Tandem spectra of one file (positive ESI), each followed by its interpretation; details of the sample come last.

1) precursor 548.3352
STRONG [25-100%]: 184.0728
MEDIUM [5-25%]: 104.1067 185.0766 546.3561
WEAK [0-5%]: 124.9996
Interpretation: Ion formula probably C27H51NO8P+. RT 7.0 min.
Peak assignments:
  104.1067 C5H14NO+
  124.9996 C2H6O4P+
  184.0728 C5H15NO4P+

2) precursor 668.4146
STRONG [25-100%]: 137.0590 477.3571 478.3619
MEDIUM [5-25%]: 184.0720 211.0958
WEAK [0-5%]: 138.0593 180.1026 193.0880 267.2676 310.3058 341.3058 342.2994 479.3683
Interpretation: Ranked ion formulas (unconfirmed): C32H63NO11P+ 0.29; C39H58NO8+ 0.10. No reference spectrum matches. RT 7.9 min.

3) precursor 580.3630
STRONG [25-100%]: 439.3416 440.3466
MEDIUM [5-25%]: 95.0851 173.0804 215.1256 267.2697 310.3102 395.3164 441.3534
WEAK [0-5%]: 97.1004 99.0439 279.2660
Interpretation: Tentatively the lipid PE 23:1;O (C28H54NO9P, [M+H]+). RT 7.9 min.
Peak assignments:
  95.0851 C7H11+
  97.1004 C7H13+
  99.0439 C5H7O2+
  173.0804 C8H13O4+
  279.2660 C19H35O+
  310.3102 C20H40NO+
  395.3164 C24H43O4+ loss of C4H12NO5P
  439.3416 C26H47O5+ loss of C2H8NO4P
  441.3534 C26H49O5+ loss of C2H6NO4P

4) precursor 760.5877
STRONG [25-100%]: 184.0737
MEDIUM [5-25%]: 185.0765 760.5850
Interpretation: Likely formula C42H82NO8P ([M+H]+, ion C42H83NO8P+). This scan alone may not settle the call. RT 8.2 min.
Peak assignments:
  184.0737 C5H15NO4P+
  760.5850 C42H83NO8P+ precursor

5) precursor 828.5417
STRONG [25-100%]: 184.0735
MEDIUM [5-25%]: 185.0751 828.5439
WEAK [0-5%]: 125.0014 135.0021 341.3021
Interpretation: [M+H]+ of C44H78NO11P; a weak lead is CCCCCC=CCC1C(=CC2OC2CCCC(=O)OC(COC(=O)CCCCCCCCCCCCCCC)COP(=O)([O-])OCC[N+](C)(C)C)C(=O)CC1O or something close to it. Likely class: Glycerophospholipids. RT 8.7 min.
Peak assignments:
  184.0735 C5H15NO4P+
  828.5439 C44H79NO11P+ precursor
Ranked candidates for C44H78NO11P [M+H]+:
  CCCCCC=CCC1C(=CC2OC2CCCC(=O)OC(COC(=O)CCCCCCCCCCCCCCC)COP(=O)([O-])OCC[N+](C)(C)C)C(=O)CC1O (0.41)
  CCCCCCC=CCCCCCCCC(=O)OCC(COP(=O)([O-])OCC[N+](C)(C)C)OC(=O)CCCC=CCC1C(=O)CC(O)C1C=CC(O)CCCCC (0.03)
  none of these (0.56)

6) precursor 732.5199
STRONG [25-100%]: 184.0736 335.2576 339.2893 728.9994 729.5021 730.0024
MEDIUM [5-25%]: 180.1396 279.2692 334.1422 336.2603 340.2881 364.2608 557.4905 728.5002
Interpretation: Ion formula probably C39H75NO9P+. This scan alone may not settle the call. Some main peaks are unassigned, so the spectrum may be mixed. RT 9.7 min.

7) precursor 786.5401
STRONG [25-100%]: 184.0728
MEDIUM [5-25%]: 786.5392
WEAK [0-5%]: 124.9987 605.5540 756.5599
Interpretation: Ion formula probably C46H77NO7P+. This scan alone may not settle the call. RT 10.0 min.
Peak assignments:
  184.0728 C5H15NO4P+
  786.5392 C46H77NO7P+ precursor

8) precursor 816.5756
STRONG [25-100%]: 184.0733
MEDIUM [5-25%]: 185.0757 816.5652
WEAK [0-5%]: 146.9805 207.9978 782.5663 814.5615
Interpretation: Ion formula probably C44H83NO10P+. Likely class: Glycerophospholipids. RT 10.2 min.
Peak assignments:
  184.0733 C5H15NO4P+

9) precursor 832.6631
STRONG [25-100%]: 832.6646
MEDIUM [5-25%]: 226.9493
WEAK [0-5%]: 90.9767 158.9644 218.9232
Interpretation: The ion is C48H91NNaO8+. This ion alone may not settle the call. RT 12.4 min.

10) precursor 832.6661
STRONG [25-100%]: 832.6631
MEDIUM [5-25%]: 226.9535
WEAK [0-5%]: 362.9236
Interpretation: The ion is C48H91NNaO8+. This ion alone may not settle the call. RT 12.5 min.

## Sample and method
Source given for the study: food metagenome
Acquired on: maXis
Method: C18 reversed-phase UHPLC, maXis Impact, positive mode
Extract: ethanol
Material: beef
Dataset: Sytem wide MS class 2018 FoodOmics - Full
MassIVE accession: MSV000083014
